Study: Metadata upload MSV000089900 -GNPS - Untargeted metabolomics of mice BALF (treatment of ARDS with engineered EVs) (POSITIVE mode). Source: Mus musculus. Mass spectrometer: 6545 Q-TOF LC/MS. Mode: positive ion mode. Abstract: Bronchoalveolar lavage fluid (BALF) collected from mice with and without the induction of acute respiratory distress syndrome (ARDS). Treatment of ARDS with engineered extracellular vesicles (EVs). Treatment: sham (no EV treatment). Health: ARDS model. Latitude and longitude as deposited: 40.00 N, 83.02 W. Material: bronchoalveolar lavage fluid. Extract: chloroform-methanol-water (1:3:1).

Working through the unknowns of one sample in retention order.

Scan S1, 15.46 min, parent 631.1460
87.045 | 97
151.109 | 156 C8H16NaO+
171.102 | 201 C9H15O3+
175.042 | 239
207.066 | 3642 C11H11O4+
208.067 | 141
221.136 | 101
237.078 | 2702
238.246 | 77
255.093 | 121
287.140 | 76
429.117 | 772
626.844 | 183
631.146 | 9999 C31H28NaO13+ precursor
Interpretation: C31H28NaO13+; most likely C31H28O13 as [M+Na]+. No structure assigned. This ion alone may not settle the call. Estimated probability 0.86.

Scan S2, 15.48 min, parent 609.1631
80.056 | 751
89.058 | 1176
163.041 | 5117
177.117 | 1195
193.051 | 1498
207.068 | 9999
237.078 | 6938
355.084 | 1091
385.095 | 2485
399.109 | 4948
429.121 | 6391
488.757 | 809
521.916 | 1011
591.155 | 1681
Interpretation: Best ion formula, uncertain: C31H29O13+. This scan alone may not settle the call. Some main peaks are unassigned, so the spectrum may be mixed.

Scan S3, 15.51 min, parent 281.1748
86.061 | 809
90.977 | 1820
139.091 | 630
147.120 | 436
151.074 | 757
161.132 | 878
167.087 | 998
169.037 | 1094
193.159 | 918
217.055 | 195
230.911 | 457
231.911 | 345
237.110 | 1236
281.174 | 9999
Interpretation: Best ion formula, uncertain: C14H26NaO4+. This scan alone may not settle the call.

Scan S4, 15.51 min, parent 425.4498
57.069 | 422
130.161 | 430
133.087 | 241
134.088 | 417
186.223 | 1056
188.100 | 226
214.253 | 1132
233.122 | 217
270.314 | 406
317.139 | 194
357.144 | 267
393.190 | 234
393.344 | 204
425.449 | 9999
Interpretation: Best ion formula, uncertain: C27H57N2O+.

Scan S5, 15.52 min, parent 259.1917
57.069 | 6279 C4H9+
71.087 | 5947 C5H11+
81.068 | 1107
83.047 | 1360
84.958 | 1603
101.059 | 5810 C5H9O2+
111.044 | 9999 C6H7O2+
114.098 | 561
129.054 | 6899 C6H9O3+
167.020 | 564
197.032 | 1876
224.058 | 1050
227.039 | 813
241.177 | 1055
Interpretation: [M+H]+ of C14H26O4; best candidate, uncertain: dibutyladipate, CCCCOC(=O)CCCCC(=O)OCCCC. This scan alone may not settle the call. Estimated probability 0.51.
Structure candidates for C14H26O4 [M+H]+, most likely first: 51% dibutyladipate, CCCCOC(=O)CCCCC(=O)OCCCC; 5% Diisobutyl adipate, CC(C)COC(=O)CCCCC(=O)OCC(C)C; 3% 1-O-butyl 6-O-(2-methylpropyl) hexanedioate, CCCCOC(=O)CCCCC(=O)OCC(C)C; 3% 6-octoxy-6-oxohexanoic acid, CCCCCCCCOC(=O)CCCCC(=O)O; 38% other

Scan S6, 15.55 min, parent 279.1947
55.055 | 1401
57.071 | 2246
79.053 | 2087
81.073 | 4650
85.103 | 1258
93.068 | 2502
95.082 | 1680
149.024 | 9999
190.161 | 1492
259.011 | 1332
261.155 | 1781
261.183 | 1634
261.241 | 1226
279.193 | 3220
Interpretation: Best ion formula, uncertain: C15H28NaO3+.

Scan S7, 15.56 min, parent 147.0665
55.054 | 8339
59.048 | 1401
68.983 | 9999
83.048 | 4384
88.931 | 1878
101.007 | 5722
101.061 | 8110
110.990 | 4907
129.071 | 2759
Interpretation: Composition C6H11O4+; not identified further. This scan alone may not settle the call.

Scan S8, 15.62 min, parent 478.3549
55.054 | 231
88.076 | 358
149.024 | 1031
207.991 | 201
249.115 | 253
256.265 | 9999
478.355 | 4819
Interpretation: Tentative formulas, best first: C28H48NO5+ (score 0.67, explains 66%). The first would be C28H47NO5 as [M+H]+. If C28H48NO5+: main product ions: 256.265 C16H34NO+, 149.024 C8H5O3+.

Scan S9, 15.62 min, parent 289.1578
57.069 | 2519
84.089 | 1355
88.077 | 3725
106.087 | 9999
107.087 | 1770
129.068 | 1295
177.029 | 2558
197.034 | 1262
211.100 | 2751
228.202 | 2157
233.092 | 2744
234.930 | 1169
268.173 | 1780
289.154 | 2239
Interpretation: No annotation.

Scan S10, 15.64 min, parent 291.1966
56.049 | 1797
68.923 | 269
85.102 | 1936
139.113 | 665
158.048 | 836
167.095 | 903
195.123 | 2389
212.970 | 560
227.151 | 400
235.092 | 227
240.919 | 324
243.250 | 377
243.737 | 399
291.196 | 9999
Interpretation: Best ion formula, uncertain: C18H27O3+. This scan alone may not settle the call.

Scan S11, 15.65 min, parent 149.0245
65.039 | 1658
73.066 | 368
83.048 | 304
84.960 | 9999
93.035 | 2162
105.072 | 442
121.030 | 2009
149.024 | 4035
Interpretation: Composition C8H5O3+; not identified further. May be an in-source fragment. Some main peaks are unassigned, so the spectrum may be mixed.

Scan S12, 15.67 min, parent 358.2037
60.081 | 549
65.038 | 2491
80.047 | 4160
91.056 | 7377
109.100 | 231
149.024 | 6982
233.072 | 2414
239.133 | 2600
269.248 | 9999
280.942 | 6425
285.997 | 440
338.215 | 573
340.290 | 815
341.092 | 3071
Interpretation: Best ion formula, uncertain: C21H28NO4+. Some main peaks are unassigned, so the spectrum may be mixed.

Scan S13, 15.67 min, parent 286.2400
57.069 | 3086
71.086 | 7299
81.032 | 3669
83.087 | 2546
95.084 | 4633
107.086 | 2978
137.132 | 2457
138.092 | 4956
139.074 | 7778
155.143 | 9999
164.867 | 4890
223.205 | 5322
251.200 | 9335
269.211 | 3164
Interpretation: Composition C16H32NO3+; not identified further.

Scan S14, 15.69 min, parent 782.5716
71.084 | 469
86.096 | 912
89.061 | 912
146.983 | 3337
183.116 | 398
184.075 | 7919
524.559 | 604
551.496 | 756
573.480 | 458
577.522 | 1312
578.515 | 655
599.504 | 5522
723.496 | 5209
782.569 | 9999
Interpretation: Composition C42H82NNaO8P+; not identified further.

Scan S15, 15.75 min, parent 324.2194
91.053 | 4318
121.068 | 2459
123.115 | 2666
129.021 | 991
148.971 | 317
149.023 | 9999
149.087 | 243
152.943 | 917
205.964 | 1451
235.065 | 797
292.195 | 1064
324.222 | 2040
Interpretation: Best ion formula, uncertain: C18H30NO4+. This scan alone may not settle the call.
